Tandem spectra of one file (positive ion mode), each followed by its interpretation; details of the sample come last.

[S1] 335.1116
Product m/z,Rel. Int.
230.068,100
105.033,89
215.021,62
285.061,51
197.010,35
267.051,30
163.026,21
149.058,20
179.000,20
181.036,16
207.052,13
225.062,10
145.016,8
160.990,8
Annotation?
Reads as metal adduct ion. Estimated probability 0.52. Retention 225 s.

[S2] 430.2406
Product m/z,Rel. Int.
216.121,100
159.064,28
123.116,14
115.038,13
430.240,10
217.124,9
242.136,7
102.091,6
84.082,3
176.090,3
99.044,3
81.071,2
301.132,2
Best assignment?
Likely COC(=O)CCC(=O)OCCN1C(C)(C)CC(OC(=O)CCC(=O)OC)CC1(C)C (C21H35NO8, [M+H]+). Class: Carboxylic acids and derivatives. Estimated probability 0.78. Retention 206 s.
Annotated peaks: m/z 102.091 C5H12NO+; m/z 115.038 C5H7O3+ (*C(=O)CCC(=O)OC); m/z 123.116 C9H15+; m/z 159.064 C7H11O4+ (*CCOC(=O)CCC(=O)OC); m/z 216.121 C10H18NO4+; m/z 242.136 C12H20NO4+; m/z 430.240 C21H36NO8+ (precursor)
Chance of each structure for C21H35NO8 [M+H]+: COC(=O)CCC(=O)OCCN1C(C)(C)CC(OC(=O)CCC(=O)OC)CC1(C)C (0.78); something else (0.22)

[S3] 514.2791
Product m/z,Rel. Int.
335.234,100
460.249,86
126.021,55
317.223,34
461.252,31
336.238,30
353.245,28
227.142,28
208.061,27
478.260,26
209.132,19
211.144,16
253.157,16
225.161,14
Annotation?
Likely formula C26H43NO7S ([M+H]+, ion C26H44NO7S+). Class: Steroids and steroid derivatives. Estimated probability 0.79. Retention 216 s.
Annotated peaks: m/z 126.021 C2H8NO3S+; m/z 209.132 C16H17+; m/z 225.161 C17H21+; m/z 227.142 C16H19O+; m/z 253.157 C18H21O+; m/z 317.223 C24H29+; m/z 335.234 C24H31O+; m/z 353.245 C24H33O2+; m/z 460.249 C26H38NO4S+ (3 H2O lost); m/z 478.260 C26H40NO5S+ (2 H2O lost)
Chance of each structure for C26H43NO7S [M+H]+: 7-oxo-taurodeoxycholate, CC(CCC(=O)NCCS(=O)(=O)O)C1CCC2C3C(=O)CC4CC(O)CCC4(C)C3CC(O)C12C (0.30); CC(CCC(=O)NCCS(=O)(=O)O)C1CCC23C4C(CC(O)C12C)C1(C)CCC(O)CC1CC43O (0.06); CC(CCC(=O)NCCS(=O)(=O)O)C1CC(O)C2=C3CCC4CC(O)CCC4(C)C3CC(O)C21C (in silico) (0.04); CC(CCC(=O)NCCS(=O)(=O)O)C1CCC2(O)C3C(O)CC4CC(O)CCC4(C)C3C=CC12C (in silico) (0.03); something else (0.57)

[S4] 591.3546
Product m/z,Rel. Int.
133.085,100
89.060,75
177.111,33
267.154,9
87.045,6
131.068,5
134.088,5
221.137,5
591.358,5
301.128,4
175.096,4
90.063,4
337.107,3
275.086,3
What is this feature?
Tentatively HO-PEG13-OH, OCCOCCOCCOCCOCCOCCOCCOCCOCCOCCOCCOCCOCCO (C26H54O14, [M+H]+). This scan alone may not settle the call. Estimated probability 0.65. Retention 204 s.
Annotated peaks: m/z 87.045 C4H7O2+; m/z 89.060 C4H9O2+; m/z 131.068 C6H11O3+; m/z 133.085 C6H13O3+; m/z 175.096 C8H15O4+; m/z 177.111 C8H17O4+; m/z 221.137 C10H21O5+; m/z 301.128 C14H21O7+; m/z 591.358 C26H55O14+ (precursor)
Chance of each structure for C26H54O14 [M+H]+: HO-PEG13-OH, OCCOCCOCCOCCOCCOCCOCCOCCOCCOCCOCCOCCOCCO (0.65); something else (0.35)

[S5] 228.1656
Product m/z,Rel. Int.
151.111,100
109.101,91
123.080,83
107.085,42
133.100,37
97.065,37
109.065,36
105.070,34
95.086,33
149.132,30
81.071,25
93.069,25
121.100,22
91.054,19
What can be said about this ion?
Likely formula C13H22O3 ([M+H]+, ion C13H23O3+). The selected precursor is its M+1 isotope peak. Estimated probability 0.74. Retention 201 s.

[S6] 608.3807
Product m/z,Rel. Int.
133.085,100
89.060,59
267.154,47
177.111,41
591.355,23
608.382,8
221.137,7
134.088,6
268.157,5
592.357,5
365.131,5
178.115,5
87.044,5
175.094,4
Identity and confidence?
Tentatively HO-PEG13-OH, OCCOCCOCCOCCOCCOCCOCCOCCOCCOCCOCCOCCOCCO (C26H54O14, [M+NH4]+). Class: Organooxygen compounds. This scan alone may not settle the call. Estimated probability 0.66. Retention 204 s.
Annotated peaks: m/z 87.044 C4H7O2+; m/z 89.060 C4H9O2+; m/z 133.085 C6H13O3+; m/z 175.094 C8H15O4+; m/z 177.111 C8H17O4+; m/z 221.137 C10H21O5+; m/z 365.131 C11H25O13+; m/z 591.355 C26H55O14+ (NH3 lost); m/z 608.382 C26H58NO14+ (precursor)
Chance of each structure for C26H54O14 [M+NH4]+: HO-PEG13-OH, OCCOCCOCCOCCOCCOCCOCCOCCOCCOCCOCCOCCOCCO (0.66); something else (0.34)

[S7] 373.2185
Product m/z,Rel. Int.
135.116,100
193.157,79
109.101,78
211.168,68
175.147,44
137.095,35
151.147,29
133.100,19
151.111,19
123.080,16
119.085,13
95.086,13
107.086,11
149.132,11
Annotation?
Likely formula C19H32O7 ([M+H]+, ion C19H33O7+). Class: Fatty Acyls. Estimated probability 0.97. Retention 216 s.
Annotated peaks: m/z 95.086 C7H11+; m/z 107.086 C8H11+; m/z 109.101 C8H13+; m/z 119.085 C9H11+; m/z 123.080 C8H11O+; m/z 133.100 C10H13+; m/z 135.116 C10H15+; m/z 137.095 C9H13O+; m/z 149.132 C11H17+; m/z 151.111 C10H15O+; m/z 151.147 C11H19+; m/z 175.147 C13H19+; m/z 193.157 C13H21O+; m/z 211.168 C13H23O2+
Chance of each structure for C19H32O7 [M+H]+: CC1=CC(=O)CC(C)(C)C1CCC(C)OC1OC(CO)C(O)C(O)C1O (0.12); something else (0.88)

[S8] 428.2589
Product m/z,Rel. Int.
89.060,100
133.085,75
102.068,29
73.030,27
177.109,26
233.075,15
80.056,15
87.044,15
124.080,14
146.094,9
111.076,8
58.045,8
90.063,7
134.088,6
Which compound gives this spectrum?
Ion formula probably C22H38NO7+. The call may need more than this one scan. Estimated probability 0.52. Retention 227 s.
Annotated peaks: m/z 73.030 C3H5O2+; m/z 87.044 C4H7O2+; m/z 89.060 C4H9O2+; m/z 133.085 C6H13O3+; m/z 177.109 C8H17O4+

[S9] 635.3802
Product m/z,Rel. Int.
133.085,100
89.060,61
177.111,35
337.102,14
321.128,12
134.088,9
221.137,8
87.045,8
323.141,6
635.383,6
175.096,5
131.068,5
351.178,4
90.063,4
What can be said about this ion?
Likely HO-PEG14-OH, OCCOCCOCCOCCOCCOCCOCCOCCOCCOCCOCCOCCOCCOCCO (C28H58O15, [M+H]+). Class: Organooxygen compounds. Estimated probability 0.79. Retention 209 s.
Annotated peaks: m/z 87.045 C4H7O2+; m/z 89.060 C4H9O2+ (*CCOCCO); m/z 131.068 C6H11O3+; m/z 133.085 C6H13O3+ (*CCOCCOCCO); m/z 175.096 C8H15O4+; m/z 177.111 C8H17O4+ (*CCOCCOCCOCCO); m/z 221.137 C10H21O5+ (*CCOCCOCCOCCOCCO); m/z 635.383 C28H59O15+ (precursor)
Chance of each structure for C28H58O15 [M+H]+: HO-PEG14-OH, OCCOCCOCCOCCOCCOCCOCCOCCOCCOCCOCCOCCOCCOCCO (0.79); something else (0.21)

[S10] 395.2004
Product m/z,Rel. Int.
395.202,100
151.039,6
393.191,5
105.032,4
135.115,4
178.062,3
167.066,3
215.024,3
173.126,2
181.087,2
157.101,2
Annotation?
Likely formula C19H32O7 ([M+Na]+, ion C19H32NaO7+). Class: Fatty Acyls. Another ion of the same compound would help confirm this. Estimated probability 0.84. Retention 216 s.
Annotated peaks: m/z 151.039 C8H7O3+; m/z 157.101 C12H13+; m/z 167.066 C7H12NaO3+; m/z 181.087 C10H13O3+; m/z 395.202 C19H32NaO7+ (precursor)

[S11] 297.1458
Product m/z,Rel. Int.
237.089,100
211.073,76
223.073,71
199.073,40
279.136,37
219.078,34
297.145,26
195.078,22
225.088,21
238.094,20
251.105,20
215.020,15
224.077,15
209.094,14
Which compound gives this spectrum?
Likely formula C19H20O3 ([M+H]+, ion C19H21O3+). Estimated probability 0.87. Retention 226 s.
Annotated peaks: m/z 195.078 C14H11O+; m/z 199.073 C13H11O2+ (C6H10O lost); m/z 209.094 C15H13O+ (C4H8O2 lost); m/z 211.073 C14H11O2+ (C5H10O lost); m/z 219.078 C16H11O+ (C3H10O2 lost); m/z 223.073 C15H11O2+ (C4H10O lost); m/z 225.088 C15H13O2+ (C4H8O lost); m/z 237.089 C16H13O2+ (C3H8O lost); m/z 251.105 C17H15O2+ (C2H6O lost); m/z 279.136 C19H19O2+ (H2O lost); m/z 297.145 C19H21O3+ (precursor)

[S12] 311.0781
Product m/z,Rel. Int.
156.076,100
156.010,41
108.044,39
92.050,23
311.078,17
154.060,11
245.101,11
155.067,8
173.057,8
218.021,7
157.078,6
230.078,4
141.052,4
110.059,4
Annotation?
Tentatively Sulfadimethoxine, COc1cc(NS(=O)(=O)c2ccc(N)cc2)nc(OC)n1 (C12H14N4O4S, [M+H]+). This scan alone may not settle the call. Estimated probability 0.62. Retention 233 s.
Annotated peaks: m/z 92.050 C6H6N+; m/z 108.044 C6H6NO+; m/z 154.060 C6H8N3O2+; m/z 156.010 C6H6NO2S+; m/z 156.076 C6H10N3O2+; m/z 173.057 C6H9N2O4+; m/z 245.101 C12H13N4O2+ (H2O2S lost); m/z 311.078 C12H15N4O4S+ (precursor)
Chance of each structure for C12H14N4O4S [M+H]+: Sulfadimethoxine, COc1cc(NS(=O)(=O)c2ccc(N)cc2)nc(OC)n1 (0.62); sulphamoprine, COc1cc(OC)nc(NS(=O)(=O)c2ccc(N)cc2)n1 (0.07); Sulfadoxine, COc1ncnc(NS(=O)(=O)c2ccc(N)cc2)c1OC (0.04); something else (0.27)

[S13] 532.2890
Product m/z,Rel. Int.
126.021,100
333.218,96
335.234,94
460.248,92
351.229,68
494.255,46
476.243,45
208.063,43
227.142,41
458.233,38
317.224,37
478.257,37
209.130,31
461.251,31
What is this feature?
Ion formula probably C26H46NO8S+. Class: Steroids and steroid derivatives. Estimated probability 0.55. Retention 219 s.
Annotated peaks: m/z 126.021 C2H8NO3S+; m/z 208.063 C7H14NO4S+; m/z 209.130 C16H17+; m/z 227.142 C16H19O+; m/z 317.224 C24H29+; m/z 333.218 C24H29O+; m/z 335.234 C24H31O+; m/z 351.229 C24H31O2+; m/z 460.248 C26H38NO4S+ (H8O4 lost); m/z 478.257 C26H40NO5S+ (3 H2O lost)

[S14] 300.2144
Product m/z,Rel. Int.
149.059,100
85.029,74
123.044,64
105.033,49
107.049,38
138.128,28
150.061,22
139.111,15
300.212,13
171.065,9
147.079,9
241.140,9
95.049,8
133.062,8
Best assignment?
Ion formula probably C16H30NO4+. This scan alone may not settle the call. Estimated probability 0.65. Retention 244 s.
Annotated peaks: m/z 85.029 C4H5O2+; m/z 95.049 C6H7O+; m/z 105.033 C7H5O+; m/z 107.049 C7H7O+; m/z 123.044 C7H7O2+; m/z 133.062 C9H9O+; m/z 138.128 C9H16N+; m/z 139.111 C9H15O+; m/z 147.079 C10H11O+; m/z 149.059 C9H9O2+; m/z 171.065 C8H11O4+; m/z 241.140 C13H21O4+ (C3H9N lost); m/z 300.212 C16H30NO4+ (precursor)

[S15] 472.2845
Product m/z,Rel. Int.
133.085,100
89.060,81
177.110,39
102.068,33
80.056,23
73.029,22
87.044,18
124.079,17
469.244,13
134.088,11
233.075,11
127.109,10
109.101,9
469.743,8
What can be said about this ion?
Ion formula probably C24H42NO8+. This scan alone may not settle the call. Estimated probability 0.73. Retention 232 s.
Annotated peaks: m/z 73.029 C3H5O2+; m/z 87.044 C4H7O2+; m/z 89.060 C4H9O2+; m/z 109.101 C8H13+; m/z 127.109 C8H15O+; m/z 133.085 C6H13O3+; m/z 177.110 C8H17O4+

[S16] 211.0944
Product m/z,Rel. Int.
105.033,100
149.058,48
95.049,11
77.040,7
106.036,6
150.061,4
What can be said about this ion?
Likely 2-(2-Hydroxyethoxy)ethyl benzoate, O=C(OCCOCCO)c1ccccc1 (C11H14O4, [M+H]+). Class: Benzene and substituted derivatives. Estimated probability 0.75. Retention 242 s.
Annotated peaks: m/z 77.040 C6H5+ phenyl; m/z 95.049 C6H7O+; m/z 105.033 C7H5O+ benzoyl; m/z 149.058 C9H9O2+ (*CCOC(=O)c1ccccc1)
Chance of each structure for C11H14O4 [M+H]+: 2-(2-Hydroxyethoxy)ethyl benzoate, O=C(OCCOCCO)c1ccccc1 (0.75); something else (0.25)

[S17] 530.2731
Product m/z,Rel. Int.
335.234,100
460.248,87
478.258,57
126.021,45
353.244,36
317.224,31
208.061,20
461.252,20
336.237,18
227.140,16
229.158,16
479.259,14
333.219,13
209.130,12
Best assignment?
Likely formula C26H43NO8S ([M+H]+, ion C26H44NO8S+). Class: Steroids and steroid derivatives. Estimated probability 0.70. Retention 241 s.
Annotated peaks: m/z 126.021 C2H8NO3S+; m/z 209.130 C16H17+; m/z 227.140 C16H19O+; m/z 229.158 C16H21O+; m/z 317.224 C24H29+; m/z 335.234 C24H31O+; m/z 353.244 C24H33O2+

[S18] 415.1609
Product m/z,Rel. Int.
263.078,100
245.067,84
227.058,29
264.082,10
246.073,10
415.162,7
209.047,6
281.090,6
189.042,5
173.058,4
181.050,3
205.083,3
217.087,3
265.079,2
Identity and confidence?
Ion formula probably C19H27O10+. May be an in-source fragment. Estimated probability 0.54. Retention 213 s.
Annotated peaks: m/z 173.058 C11H9O2+; m/z 245.067 C10H13O7+; m/z 263.078 C10H15O8+; m/z 415.162 C19H27O10+ (precursor)

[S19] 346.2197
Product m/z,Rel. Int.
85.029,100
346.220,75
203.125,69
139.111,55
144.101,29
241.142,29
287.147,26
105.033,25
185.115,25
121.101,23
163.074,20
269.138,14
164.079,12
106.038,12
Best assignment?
Probably CAR 10:1;O2, C17H31NO6, as [M+H]+. Estimated probability 0.75. Retention 207 s.
Annotated peaks: m/z 85.029 C4H5O2+; m/z 105.033 C7H5O+; m/z 121.101 C9H13+; m/z 139.111 C9H15O+; m/z 144.101 C7H14NO2+; m/z 163.074 C10H11O2+; m/z 185.115 C10H17O3+; m/z 203.125 C10H19O4+; m/z 241.142 C13H21O4+; m/z 269.138 C14H21O5+ (C3H11NO lost); m/z 287.147 C14H23O6+ (C3H9N lost); m/z 346.220 C17H32NO6+ (precursor)

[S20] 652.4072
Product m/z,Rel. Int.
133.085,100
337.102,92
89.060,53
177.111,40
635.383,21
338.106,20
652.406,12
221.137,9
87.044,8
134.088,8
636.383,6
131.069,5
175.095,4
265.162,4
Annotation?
Tentatively HO-PEG14-OH, OCCOCCOCCOCCOCCOCCOCCOCCOCCOCCOCCOCCOCCOCCO (C28H58O15, [M+NH4]+). Class: Organooxygen compounds. Estimated probability 0.60. Retention 209 s.
Annotated peaks: m/z 87.044 C4H7O2+; m/z 89.060 C4H9O2+; m/z 131.069 C6H11O3+; m/z 133.085 C6H13O3+; m/z 175.095 C8H15O4+; m/z 177.111 C8H17O4+; m/z 221.137 C10H21O5+; m/z 635.383 C28H59O15+ (NH3 lost); m/z 636.383 C27H58NO15+ (CH4 lost); m/z 652.406 C28H62NO15+ (precursor)
Chance of each structure for C28H58O15 [M+NH4]+: HO-PEG14-OH, OCCOCCOCCOCCOCCOCCOCCOCCOCCOCCOCCOCCOCCOCCO (0.60); something else (0.40)

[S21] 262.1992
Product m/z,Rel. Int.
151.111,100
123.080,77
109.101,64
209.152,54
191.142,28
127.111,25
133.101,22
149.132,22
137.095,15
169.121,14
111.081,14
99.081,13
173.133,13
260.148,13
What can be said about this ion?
Likely formula C13H24O4 ([M+NH4]+, ion C13H28NO4+). Estimated probability 0.86. Retention 202 s.
Annotated peaks: m/z 99.081 C6H11O+; m/z 109.101 C8H13+; m/z 111.081 C7H11O+; m/z 123.080 C8H11O+; m/z 127.111 C8H15O+; m/z 133.101 C10H13+; m/z 137.095 C9H13O+; m/z 149.132 C11H17+; m/z 151.111 C10H15O+; m/z 169.121 C10H17O2+ (C3H11NO2 lost); m/z 173.133 C13H17+ (H11NO4 lost); m/z 191.142 C13H19O+ (H9NO3 lost); m/z 209.152 C13H21O2+ (2 H2O + NH3 lost)

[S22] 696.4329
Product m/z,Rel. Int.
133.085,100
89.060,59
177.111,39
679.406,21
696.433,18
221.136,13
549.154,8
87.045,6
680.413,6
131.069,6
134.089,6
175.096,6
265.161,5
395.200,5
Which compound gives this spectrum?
Tentatively HO-PEG15-OH, OCCOCCOCCOCCOCCOCCOCCOCCOCCOCCOCCOCCOCCOCCOCCO (C30H62O16, [M+NH4]+). This scan alone may not settle the call. Estimated probability 0.70. Retention 214 s.
Annotated peaks: m/z 87.045 C4H7O2+; m/z 89.060 C4H9O2+; m/z 131.069 C6H11O3+; m/z 133.085 C6H13O3+; m/z 175.096 C8H15O4+; m/z 177.111 C8H17O4+; m/z 221.136 C10H21O5+; m/z 679.406 C30H63O16+ (NH3 lost); m/z 696.433 C30H66NO16+ (precursor)
Chance of each structure for C30H62O16 [M+NH4]+: HO-PEG15-OH, OCCOCCOCCOCCOCCOCCOCCOCCOCCOCCOCCOCCOCCOCCOCCO (0.70); something else (0.30)

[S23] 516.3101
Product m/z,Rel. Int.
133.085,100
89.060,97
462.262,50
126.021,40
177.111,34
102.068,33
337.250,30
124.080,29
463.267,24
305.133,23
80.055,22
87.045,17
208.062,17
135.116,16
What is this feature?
Ion formula probably C26H46NO9+. This scan alone may not settle the call. Estimated probability 0.67. Retention 238 s.
Annotated peaks: m/z 87.045 C4H7O2+; m/z 89.060 C4H9O2+; m/z 133.085 C6H13O3+; m/z 135.116 C10H15+; m/z 177.111 C8H17O4+; m/z 337.250 C24H33O+

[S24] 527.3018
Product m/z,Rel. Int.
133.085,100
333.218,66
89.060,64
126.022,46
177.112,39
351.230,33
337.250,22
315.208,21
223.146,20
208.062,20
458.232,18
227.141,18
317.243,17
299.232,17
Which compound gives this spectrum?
Ion formula probably C24H47O12+. This scan alone may not settle the call. Estimated probability 0.77. Retention 239 s.
Annotated peaks: m/z 89.060 C4H9O2+; m/z 133.085 C6H13O3+; m/z 177.112 C8H17O4+; m/z 223.146 C17H19+; m/z 227.141 C16H19O+; m/z 317.243 C21H33O2+
Chance of each structure for C24H46O12 [M+H]+: C#COCCOCCOCCOCCOCCOCCOCCOCCOCCOCCOCCO (0.07); C=C(C)C(=O)OCCOCCOCCOCCOCCOCCOCCOCCOCCOCCO (0.04); something else (0.89)

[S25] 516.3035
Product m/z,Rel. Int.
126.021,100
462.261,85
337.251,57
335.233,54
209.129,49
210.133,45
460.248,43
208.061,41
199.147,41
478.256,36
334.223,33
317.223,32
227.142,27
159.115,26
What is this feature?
[M+H]+ of C26H45NO7S; a weak lead is Taurocholic acid, CC(CCC(=O)NCCS(=O)(=O)O)C1CCC2C3C(O)CC4CC(O)CCC4(C)C3CC(O)C12C or something close to it. Class: Steroids and steroid derivatives. Estimated probability 0.59. Retention 241 s.
Annotated peaks: m/z 126.021 C2H8NO3S+; m/z 159.115 C12H15+; m/z 199.147 C15H19+; m/z 209.129 C16H17+; m/z 210.133 C8H20NO5+; m/z 227.142 C16H19O+; m/z 317.223 C24H29+; m/z 334.223 C16H32NO6+; m/z 335.233 C24H31O+; m/z 462.261 C26H40NO4S+ (3 H2O lost)

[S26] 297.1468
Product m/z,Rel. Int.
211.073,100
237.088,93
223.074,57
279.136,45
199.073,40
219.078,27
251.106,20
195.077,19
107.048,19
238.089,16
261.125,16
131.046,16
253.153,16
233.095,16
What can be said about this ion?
Likely formula C19H20O3 ([M+H]+, ion C19H21O3+). Estimated probability 0.82. Retention 203 s.
Annotated peaks: m/z 107.048 C7H7O+; m/z 199.073 C13H11O2+ (C6H10O lost); m/z 211.073 C14H11O2+ (C5H10O lost); m/z 219.078 C16H11O+ (C3H10O2 lost); m/z 223.074 C15H11O2+ (C4H10O lost); m/z 233.095 C17H13O+ (C2H8O2 lost); m/z 237.088 C16H13O2+ (C3H8O lost); m/z 251.106 C17H15O2+ (C2H6O lost); m/z 261.125 C19H17O+ (2 H2O lost); m/z 279.136 C19H19O2+ (H2O lost)

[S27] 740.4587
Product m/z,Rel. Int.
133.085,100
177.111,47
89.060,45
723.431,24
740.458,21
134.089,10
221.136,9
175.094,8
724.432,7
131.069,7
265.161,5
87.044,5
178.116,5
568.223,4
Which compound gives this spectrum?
[M+NH4]+ of C32H66O17; a weak lead is HO-PEG16-OH, OCCOCCOCCOCCOCCOCCOCCOCCOCCOCCOCCOCCOCCOCCOCCOCCO or something close to it. This scan alone may not settle the call. Estimated probability 0.63. Retention 218 s.
Annotated peaks: m/z 87.044 C4H7O2+; m/z 89.060 C4H9O2+; m/z 131.069 C6H11O3+; m/z 133.085 C6H13O3+; m/z 175.094 C8H15O4+; m/z 177.111 C8H17O4+; m/z 221.136 C10H21O5+; m/z 265.161 C12H25O6+; m/z 723.431 C32H67O17+ (NH3 lost); m/z 740.458 C32H70NO17+ (precursor)
Chance of each structure for C32H66O17 [M+NH4]+: HO-PEG16-OH, OCCOCCOCCOCCOCCOCCOCCOCCOCCOCCOCCOCCOCCOCCOCCOCCO (0.49); something else (0.51)

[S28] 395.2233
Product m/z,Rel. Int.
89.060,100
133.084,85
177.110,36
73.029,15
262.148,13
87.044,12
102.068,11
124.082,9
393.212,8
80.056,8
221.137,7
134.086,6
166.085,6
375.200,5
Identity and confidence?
Likely magnesium adduct ion: MgC18H33N3O5+. Estimated probability 0.52. Retention 221 s.

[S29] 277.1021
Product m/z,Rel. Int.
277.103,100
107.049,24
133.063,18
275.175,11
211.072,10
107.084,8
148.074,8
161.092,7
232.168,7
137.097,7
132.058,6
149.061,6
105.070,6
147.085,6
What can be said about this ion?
Ion formula probably C13H18NaO5+. This scan alone may not settle the call. Estimated probability 0.65. Retention 236 s.
Annotated peaks: m/z 105.070 C8H9+; m/z 107.049 C7H7O+; m/z 137.097 C9H13O+; m/z 149.061 C9H9O2+; m/z 161.092 C9H14NaO+; m/z 277.103 C13H18NaO5+ (precursor)

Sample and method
Source: Homo sapiens
Mass spectrometer: maXis
Preparation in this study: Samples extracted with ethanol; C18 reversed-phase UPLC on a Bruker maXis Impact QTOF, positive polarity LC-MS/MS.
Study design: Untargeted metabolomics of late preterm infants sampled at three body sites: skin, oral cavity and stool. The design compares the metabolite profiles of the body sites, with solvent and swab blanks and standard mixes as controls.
Clinical group: healthy late preterm infant
Material: feces
Method: C18 RP-UPLC maXis Impact positive mode
Tags: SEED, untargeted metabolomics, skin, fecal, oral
